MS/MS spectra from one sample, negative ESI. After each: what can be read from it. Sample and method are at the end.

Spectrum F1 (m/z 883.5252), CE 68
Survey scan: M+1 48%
strong (>30%): 303.229 [C18H32NaO2-] 283.260 241.008 [C4H11NaO8P-]
medium (5-30%): 304.232 284.263 259.018 222.997 [C4H9NaO7P-] 152.993 [CH7NaO5P-]
Annotation: Ion formula probably C45H81NaO13P-. Class: Glycerophospholipids. This ion alone may not settle the call. (p = 0.87). It comes off at 682 s.

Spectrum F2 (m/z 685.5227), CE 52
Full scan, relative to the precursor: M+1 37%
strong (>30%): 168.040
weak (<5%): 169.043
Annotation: Ion formula probably C38H74N2O6P-. This scan alone may not settle the call. It comes off at 646 s.

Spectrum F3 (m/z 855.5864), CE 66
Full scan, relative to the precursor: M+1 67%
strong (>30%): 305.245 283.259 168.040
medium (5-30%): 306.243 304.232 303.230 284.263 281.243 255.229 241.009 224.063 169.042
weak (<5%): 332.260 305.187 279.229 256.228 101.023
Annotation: Ion formula probably C47H85NO10P-. What was isolated is the M+1 isotope of that ion. It comes off at 688 s.

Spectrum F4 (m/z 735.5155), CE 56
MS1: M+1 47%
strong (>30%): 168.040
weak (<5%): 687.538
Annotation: Ion formula probably C39H77ClN2O6P-. It comes off at 658 s.

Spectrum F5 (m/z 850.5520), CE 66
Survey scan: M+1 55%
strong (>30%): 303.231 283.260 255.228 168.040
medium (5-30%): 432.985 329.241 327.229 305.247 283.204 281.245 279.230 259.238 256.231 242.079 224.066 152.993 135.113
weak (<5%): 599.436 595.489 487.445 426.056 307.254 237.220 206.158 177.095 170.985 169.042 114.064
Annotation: Ion formula probably C47H81NO10P-. It comes off at 685 s.

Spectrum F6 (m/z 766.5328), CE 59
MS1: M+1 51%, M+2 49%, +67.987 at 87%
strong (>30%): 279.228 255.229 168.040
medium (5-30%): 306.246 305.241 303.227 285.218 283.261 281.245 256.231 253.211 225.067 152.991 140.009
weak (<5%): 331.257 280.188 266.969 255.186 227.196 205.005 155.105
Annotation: The ion is C43H77NO8P-. It comes off at 680 s.

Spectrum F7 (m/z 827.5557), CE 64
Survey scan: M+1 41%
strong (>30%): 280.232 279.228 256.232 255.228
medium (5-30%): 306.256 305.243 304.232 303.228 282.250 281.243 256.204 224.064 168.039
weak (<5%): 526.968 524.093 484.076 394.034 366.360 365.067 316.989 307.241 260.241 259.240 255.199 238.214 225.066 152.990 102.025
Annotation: The ion is C45H81NO10P-. What was isolated is the M+1 isotope of that ion. It comes off at 655 s.

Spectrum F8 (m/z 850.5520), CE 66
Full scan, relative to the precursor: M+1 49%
strong (>30%): 303.230 [C20H31O2-] 280.230 279.229 [C18H31O2-] 255.230 [C16H31O2-] 224.067 [C7H15NO5P-] 168.038
medium (5-30%): 556.835 358.973 327.229 305.245 [C20H33O2-] 304.236 301.202 293.207 283.258 283.236 281.244 279.195 [C17H27O3-] 276.167 256.233 255.994 254.214 231.204 230.194 210.996 164.915 149.097 [C10H13O-] 148.859 135.117 [C10H15-]
Annotation: Probably PC 38:6, C46H80NO8P, as [M+HCOO]-. (p = 0.74). It comes off at 653 s.

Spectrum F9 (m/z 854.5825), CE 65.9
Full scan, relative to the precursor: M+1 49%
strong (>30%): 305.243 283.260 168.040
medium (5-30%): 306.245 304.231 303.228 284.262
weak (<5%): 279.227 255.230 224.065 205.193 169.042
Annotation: Ion formula probably C47H85NO10P-. It comes off at 693 s.

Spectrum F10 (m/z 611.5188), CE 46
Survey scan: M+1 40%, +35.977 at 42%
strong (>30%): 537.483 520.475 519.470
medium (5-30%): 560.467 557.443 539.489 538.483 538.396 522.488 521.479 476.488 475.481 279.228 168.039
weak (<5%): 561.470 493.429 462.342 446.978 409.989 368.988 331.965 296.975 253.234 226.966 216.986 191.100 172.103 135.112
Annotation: The ion is C37H71O6-. This scan alone may not settle the call. Much of the strong signal is not assigned to this ion. It comes off at 647 s.

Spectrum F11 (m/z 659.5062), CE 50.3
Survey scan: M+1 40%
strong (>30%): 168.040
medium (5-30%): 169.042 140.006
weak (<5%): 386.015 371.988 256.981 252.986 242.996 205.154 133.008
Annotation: Ion formula probably C36H72N2O6P-. This scan alone may not settle the call. It comes off at 647 s.

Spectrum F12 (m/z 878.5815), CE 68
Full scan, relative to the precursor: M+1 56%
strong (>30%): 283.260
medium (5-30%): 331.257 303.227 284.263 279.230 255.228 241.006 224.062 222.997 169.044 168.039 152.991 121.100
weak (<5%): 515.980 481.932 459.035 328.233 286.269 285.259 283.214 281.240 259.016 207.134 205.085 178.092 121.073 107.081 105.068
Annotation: Ion formula probably C47H86NNaO10P-. This ion alone may not settle the call. Much of the strong signal is not assigned to this ion. It comes off at 681 s.

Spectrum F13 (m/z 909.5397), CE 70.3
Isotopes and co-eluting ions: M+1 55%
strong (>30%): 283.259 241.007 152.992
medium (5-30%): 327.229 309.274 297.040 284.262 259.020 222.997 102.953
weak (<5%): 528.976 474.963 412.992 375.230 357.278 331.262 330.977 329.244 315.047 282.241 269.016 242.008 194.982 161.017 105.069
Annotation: The ion is C49H82O13P-. Much of the strong signal is not assigned to this ion. It comes off at 688 s.

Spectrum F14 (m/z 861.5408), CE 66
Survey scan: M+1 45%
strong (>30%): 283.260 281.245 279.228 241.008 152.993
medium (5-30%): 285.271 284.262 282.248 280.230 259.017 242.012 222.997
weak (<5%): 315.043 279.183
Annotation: Ion formula probably C45H82O13P-. Much of the strong signal is not assigned to this ion. It comes off at 677 s.

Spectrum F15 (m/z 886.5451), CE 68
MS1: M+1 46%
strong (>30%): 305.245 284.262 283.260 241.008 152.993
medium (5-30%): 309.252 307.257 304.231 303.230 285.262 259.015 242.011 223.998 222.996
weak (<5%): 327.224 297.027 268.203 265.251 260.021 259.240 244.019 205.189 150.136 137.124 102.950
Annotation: Probably PI 38:4, C47H83O13P, as [M-H]-. What was isolated is the M+1 isotope of that ion. (p = 0.86). It comes off at 693 s.

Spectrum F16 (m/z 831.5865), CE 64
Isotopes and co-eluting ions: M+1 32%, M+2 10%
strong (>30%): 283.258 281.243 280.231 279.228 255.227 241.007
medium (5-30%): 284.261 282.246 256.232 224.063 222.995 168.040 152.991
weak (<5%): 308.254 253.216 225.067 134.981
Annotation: Ion formula probably C45H85NO10P-. What was isolated is the M+1 isotope of that ion. It comes off at 685 s.

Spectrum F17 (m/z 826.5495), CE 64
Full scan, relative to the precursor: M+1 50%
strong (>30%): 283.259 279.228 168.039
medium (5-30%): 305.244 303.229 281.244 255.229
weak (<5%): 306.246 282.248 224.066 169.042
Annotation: The ion is C45H81NO10P-. Much of the strong signal is not assigned to this ion. It comes off at 698 s.

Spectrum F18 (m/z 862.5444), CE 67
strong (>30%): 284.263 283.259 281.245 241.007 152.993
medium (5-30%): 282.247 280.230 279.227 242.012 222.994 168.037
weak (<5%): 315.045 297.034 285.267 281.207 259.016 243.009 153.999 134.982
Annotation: Ion formula probably C45H82O13P-. What was isolated is the M+1 isotope of that ion. It comes off at 694 s.

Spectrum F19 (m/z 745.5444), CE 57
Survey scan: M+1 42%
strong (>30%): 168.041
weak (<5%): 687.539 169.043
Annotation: Probably SM 33:2;O2, C38H75N2O6P, as [M+CH3COO]-. This ion alone may not settle the call. (p = 0.72). It comes off at 645 s.

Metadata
Species: Homo sapiens
Mass spectrometer: Agilent 6550 QTOF
Study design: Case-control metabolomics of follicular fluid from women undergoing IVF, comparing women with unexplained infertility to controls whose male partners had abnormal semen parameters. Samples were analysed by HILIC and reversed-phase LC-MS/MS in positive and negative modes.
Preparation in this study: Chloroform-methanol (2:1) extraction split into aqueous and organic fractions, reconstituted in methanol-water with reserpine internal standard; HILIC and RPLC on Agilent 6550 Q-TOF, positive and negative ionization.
Sample: material: follicular fluid; clinical group: unexplained infertility; method: RPLC negative mode; sample source: Follicular fluid
Dataset: Dysregulated Follicular Fluid Metabolism in Women with Unexplained Infertility
